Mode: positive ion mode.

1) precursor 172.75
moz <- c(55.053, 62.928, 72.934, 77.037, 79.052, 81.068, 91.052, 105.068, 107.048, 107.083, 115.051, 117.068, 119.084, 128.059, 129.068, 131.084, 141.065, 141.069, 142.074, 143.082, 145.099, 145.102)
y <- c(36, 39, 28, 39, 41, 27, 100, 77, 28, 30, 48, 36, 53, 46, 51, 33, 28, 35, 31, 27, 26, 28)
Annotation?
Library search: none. No confident formula. Retention 1655 s.

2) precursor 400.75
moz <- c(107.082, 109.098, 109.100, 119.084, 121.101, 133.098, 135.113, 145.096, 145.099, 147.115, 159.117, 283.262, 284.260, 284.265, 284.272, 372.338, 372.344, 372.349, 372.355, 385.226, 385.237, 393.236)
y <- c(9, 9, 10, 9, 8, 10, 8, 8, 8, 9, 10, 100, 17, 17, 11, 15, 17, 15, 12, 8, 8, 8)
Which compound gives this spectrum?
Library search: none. No confident formula. Low-mass fragments fit 159.117 C12H15+, 107.082 C3H11N2O2+. Retention 1655 s.

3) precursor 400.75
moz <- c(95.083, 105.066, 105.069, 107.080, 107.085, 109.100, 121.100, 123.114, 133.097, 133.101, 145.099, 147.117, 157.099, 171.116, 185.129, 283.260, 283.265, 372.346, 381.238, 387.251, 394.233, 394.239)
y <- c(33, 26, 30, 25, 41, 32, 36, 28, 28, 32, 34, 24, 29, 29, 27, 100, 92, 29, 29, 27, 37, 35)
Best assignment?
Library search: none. No confident formula. Low-mass fragments fit 147.117 C11H15+, 105.066 C3H9N2O2+. Retention 1654 s.

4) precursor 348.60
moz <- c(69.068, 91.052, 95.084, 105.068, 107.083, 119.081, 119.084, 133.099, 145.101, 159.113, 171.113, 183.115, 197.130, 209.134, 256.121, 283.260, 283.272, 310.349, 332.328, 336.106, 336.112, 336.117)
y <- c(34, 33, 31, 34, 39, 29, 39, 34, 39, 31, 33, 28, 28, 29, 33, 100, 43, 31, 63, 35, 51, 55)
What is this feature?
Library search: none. No confident formula. Retention 1655 s.

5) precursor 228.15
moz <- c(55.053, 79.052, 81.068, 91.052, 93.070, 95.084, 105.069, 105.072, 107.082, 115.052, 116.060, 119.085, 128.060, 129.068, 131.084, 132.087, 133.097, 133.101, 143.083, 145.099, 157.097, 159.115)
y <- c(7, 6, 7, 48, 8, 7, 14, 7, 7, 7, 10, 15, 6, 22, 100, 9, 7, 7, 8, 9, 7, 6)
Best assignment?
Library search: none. No confident formula. Low-mass fragments fit 107.082 C3H11N2O2+, 93.070 C7H9+. Retention 1652 s.

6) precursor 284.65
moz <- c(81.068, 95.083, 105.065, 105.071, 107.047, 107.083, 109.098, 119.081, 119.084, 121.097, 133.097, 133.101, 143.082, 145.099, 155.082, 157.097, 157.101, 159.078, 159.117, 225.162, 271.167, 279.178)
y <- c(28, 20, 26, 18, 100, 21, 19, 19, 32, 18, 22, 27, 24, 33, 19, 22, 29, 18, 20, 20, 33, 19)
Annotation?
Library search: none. No confident formula. Retention 1652 s.

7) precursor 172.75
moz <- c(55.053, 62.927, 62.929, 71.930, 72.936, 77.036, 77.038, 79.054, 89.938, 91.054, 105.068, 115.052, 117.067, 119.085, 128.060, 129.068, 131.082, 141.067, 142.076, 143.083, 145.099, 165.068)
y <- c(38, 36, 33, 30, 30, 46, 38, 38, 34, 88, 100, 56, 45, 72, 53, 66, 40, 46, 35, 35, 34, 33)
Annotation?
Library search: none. No confident formula. Retention 1654 s.

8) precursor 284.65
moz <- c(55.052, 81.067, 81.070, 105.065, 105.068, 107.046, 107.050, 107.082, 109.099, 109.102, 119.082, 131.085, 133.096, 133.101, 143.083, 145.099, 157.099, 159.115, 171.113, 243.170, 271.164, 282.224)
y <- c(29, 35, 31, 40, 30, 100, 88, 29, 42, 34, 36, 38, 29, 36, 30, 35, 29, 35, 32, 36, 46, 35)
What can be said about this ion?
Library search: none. No confident formula. Low-mass fragments fit 81.070 C6H9+. Retention 1652 s.

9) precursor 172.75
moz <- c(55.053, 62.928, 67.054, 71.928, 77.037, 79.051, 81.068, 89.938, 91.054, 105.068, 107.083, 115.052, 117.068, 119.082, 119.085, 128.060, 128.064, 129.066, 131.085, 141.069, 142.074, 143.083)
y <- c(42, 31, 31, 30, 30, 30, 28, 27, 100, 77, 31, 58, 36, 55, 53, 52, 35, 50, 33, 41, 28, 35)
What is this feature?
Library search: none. No confident formula. Retention 1653 s.

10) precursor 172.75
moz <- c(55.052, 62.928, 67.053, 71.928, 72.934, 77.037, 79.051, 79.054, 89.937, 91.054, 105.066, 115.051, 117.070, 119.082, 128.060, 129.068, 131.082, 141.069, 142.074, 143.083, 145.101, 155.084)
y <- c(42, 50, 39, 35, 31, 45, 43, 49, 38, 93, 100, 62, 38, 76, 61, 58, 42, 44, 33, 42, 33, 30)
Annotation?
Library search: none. No confident formula. Retention 1656 s.

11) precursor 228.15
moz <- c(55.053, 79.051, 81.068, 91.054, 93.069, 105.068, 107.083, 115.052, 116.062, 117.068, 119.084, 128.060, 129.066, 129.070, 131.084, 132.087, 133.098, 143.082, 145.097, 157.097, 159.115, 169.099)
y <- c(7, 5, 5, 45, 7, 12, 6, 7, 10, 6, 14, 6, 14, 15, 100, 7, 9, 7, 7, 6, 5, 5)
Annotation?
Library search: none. No confident formula. Low-mass fragments fit 129.070 C10H9+. Retention 1655 s.

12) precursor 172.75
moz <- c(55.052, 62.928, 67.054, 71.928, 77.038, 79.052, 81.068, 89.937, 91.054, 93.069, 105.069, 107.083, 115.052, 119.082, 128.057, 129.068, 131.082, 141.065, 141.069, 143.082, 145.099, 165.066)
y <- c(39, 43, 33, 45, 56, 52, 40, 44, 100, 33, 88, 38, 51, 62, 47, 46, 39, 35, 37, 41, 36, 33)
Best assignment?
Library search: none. No confident formula. Retention 1652 s.

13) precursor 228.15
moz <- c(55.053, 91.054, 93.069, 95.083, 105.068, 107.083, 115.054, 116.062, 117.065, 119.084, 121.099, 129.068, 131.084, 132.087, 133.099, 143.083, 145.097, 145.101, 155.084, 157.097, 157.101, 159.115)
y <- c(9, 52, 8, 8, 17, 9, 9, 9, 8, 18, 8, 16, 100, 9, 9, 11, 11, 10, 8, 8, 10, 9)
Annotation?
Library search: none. No confident formula. Low-mass fragments fit 115.054 C9H7+. Retention 1652 s.

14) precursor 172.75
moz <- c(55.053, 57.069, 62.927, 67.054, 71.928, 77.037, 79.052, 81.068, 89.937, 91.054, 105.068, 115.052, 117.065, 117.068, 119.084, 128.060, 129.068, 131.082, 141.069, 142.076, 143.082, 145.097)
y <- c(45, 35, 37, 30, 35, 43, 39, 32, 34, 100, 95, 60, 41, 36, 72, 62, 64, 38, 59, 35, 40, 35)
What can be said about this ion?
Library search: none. No confident formula. Retention 1654 s.

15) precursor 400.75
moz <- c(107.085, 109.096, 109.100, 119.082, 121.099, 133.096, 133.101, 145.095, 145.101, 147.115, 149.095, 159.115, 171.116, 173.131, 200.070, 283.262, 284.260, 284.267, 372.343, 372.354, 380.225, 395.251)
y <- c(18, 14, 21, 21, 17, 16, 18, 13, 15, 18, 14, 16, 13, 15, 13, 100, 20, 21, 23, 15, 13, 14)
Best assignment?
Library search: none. No confident formula. Low-mass fragments fit 119.082 C4H11N2O2+. Retention 1655 s.

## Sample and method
Species named by the depositors: Water
Preparation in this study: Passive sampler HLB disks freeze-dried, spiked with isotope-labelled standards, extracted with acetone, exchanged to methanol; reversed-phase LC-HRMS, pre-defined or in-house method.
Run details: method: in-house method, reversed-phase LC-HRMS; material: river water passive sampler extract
